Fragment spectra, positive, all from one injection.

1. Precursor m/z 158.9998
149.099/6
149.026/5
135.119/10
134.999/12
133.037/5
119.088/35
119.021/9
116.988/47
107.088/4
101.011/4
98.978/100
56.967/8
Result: Losses from the precursor: C2H2O to 116.988, C2H4O2 to 98.978. Formula: undetermined. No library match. Retention 13.6 min.

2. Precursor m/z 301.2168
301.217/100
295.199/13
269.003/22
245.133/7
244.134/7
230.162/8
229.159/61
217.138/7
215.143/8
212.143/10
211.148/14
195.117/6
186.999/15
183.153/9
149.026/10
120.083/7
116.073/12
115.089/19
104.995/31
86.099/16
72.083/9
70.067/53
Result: Tentative composition C20H29O2+. Some main peaks are unassigned, so the spectrum may be mixed. Retention 17.1 min.

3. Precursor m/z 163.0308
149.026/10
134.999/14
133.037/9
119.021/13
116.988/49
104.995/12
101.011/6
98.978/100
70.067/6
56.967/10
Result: Losses from the precursor: C2H4 to 134.999, C2H6O to 116.988. Formula: undetermined. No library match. Retention 15.5 min.

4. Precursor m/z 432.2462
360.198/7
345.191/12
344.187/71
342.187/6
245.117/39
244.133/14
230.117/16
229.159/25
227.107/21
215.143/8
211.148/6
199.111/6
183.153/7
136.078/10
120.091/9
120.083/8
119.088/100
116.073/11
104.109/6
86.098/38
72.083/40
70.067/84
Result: Tentative composition C18H34N5O7+. The call may need more than this one scan. Some main peaks are unassigned, so the spectrum may be mixed. Retention 12.7 min.

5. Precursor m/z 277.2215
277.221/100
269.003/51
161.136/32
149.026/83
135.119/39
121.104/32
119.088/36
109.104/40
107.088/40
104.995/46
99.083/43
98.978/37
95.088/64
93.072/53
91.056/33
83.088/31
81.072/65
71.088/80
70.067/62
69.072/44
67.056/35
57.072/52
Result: Formula: undetermined. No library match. Retention 15.1 min.

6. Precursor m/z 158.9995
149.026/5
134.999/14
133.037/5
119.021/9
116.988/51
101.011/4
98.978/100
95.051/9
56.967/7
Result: Losses from the precursor: C2H2O to 116.988, C2H4O2 to 98.978. Formula: undetermined. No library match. Retention 12.9 min.

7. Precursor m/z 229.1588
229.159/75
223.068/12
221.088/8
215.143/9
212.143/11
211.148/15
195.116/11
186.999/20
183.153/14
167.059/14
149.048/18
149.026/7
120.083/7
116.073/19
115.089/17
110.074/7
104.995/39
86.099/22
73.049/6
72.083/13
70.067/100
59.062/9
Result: Losses from the precursor: H2O to 211.148. Formula: undetermined. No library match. Retention 18.5 min.

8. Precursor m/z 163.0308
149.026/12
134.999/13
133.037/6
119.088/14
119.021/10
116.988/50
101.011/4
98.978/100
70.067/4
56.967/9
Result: Losses from the precursor: C2H4 to 134.999, C2H6O to 116.988. Formula: undetermined. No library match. Retention 13.2 min.

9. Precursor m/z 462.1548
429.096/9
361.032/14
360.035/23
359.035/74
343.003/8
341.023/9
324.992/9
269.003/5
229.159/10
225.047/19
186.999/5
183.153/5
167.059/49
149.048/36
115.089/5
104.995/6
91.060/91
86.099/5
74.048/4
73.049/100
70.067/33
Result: Reads as siloxane background ion. Confidence 0.95. Retention 17.9 min.

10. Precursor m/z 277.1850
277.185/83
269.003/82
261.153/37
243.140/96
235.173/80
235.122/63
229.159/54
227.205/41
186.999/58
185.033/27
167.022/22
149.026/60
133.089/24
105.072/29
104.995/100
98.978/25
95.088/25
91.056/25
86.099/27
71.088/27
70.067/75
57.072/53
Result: Losses from the precursor: C2H2O to 235.173. Formula: undetermined. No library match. Retention 15.6 min.

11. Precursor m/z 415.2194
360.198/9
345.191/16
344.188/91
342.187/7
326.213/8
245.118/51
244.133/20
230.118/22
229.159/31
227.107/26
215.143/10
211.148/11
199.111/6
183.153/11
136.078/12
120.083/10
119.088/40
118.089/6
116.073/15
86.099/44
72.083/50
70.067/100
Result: Tentative composition C18H31N4O7+. The call may need more than this one scan. Some main peaks are unassigned, so the spectrum may be mixed. Retention 12.7 min.

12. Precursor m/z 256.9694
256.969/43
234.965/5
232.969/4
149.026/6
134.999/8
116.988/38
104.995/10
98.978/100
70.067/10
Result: Ranked ion formulas (unconfirmed): C8H5N2O4S2+, score 0.27. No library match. Retention 20.5 min.

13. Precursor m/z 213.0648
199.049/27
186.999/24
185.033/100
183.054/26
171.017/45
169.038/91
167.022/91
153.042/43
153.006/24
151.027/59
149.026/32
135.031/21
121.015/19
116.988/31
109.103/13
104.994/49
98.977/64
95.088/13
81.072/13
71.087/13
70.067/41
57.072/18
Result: Losses from the precursor: C2H4 to 185.033, C3H6 to 171.017, C2H6O to 167.022, C2H4O2 to 153.042. Formula: undetermined. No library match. Retention 15.5 min.

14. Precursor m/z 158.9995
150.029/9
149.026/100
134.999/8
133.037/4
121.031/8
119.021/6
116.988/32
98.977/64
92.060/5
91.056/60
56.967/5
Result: Losses from the precursor: C2H2O to 116.988, C2H4O2 to 98.977. Formula: undetermined. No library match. Retention 14.6 min.

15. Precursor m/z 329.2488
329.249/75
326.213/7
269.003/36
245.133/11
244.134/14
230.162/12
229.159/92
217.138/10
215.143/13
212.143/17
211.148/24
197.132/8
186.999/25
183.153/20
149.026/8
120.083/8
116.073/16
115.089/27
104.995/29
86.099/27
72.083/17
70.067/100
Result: Tentative composition C22H33O2+. Some main peaks are unassigned, so the spectrum may be mixed. Retention 17.7 min.

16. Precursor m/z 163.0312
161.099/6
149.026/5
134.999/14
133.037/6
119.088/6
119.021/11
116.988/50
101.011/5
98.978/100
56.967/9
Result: Losses from the precursor: C2H4 to 134.999, C2H6O to 116.988. Formula: undetermined. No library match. Retention 13.8 min.

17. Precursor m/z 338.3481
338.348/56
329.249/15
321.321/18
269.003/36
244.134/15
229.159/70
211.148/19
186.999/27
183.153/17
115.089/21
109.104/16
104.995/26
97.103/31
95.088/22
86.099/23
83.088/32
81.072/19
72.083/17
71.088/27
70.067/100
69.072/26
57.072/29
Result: Losses from the precursor: NH3 to 321.321. Formula: undetermined. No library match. Retention 17.8 min.

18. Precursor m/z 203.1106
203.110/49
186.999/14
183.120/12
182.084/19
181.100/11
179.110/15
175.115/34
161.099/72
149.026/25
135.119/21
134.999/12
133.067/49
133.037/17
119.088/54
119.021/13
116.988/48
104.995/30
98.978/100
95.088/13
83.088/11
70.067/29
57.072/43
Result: Losses from the precursor: CO to 175.115, C2H2O to 161.099. Formula: undetermined. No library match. Retention 13.9 min.

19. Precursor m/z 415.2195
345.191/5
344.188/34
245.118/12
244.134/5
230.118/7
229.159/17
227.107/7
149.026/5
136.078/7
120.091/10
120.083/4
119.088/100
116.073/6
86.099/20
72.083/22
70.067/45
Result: Tentative composition C18H31N4O7+. The call may need more than this one scan. Some main peaks are unassigned, so the spectrum may be mixed. Retention 13.5 min.

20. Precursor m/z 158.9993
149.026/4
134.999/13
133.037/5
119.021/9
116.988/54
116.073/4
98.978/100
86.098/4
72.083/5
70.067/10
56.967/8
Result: Losses from the precursor: C2H2O to 116.988, C2H4O2 to 98.978. Formula: undetermined. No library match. Retention 12.2 min.

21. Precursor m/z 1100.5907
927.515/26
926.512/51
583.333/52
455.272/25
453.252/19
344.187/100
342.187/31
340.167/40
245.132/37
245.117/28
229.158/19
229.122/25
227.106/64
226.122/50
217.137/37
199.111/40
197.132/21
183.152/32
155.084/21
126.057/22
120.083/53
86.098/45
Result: Tentative composition C54H78N13O12+. Confidence 0.58. Retention 12.3 min.
Possible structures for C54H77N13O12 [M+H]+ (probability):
  CC(C)CC(NC(=O)C(Cc1ccccc1)NC(=O)CNC(=O)CNC(=O)C(N)Cc1ccc(O)cc1)C(=O)NC(CCCNC(=N)N)C(=O)NC(CCCCN)C(=O)NC(Cc1ccc(O)cc1)C(=O)N1CCCC1C(=O)O 0.38
  none of these 0.62

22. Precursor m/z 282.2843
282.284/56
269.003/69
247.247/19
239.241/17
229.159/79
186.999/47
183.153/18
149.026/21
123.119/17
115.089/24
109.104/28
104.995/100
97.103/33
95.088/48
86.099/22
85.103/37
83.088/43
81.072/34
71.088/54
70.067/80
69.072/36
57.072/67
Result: Losses from the precursor: H2O + NH3 to 247.247. Formula: undetermined. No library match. Retention 16.7 min.

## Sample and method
Acquired on: Q Exactive
Preparation in this study: Strains cultured, extracted and analyzed by LC-MS/MS on a Q Exactive.
Run type: pooled QC
Study: Tiny Earth JGI strains Batch 1
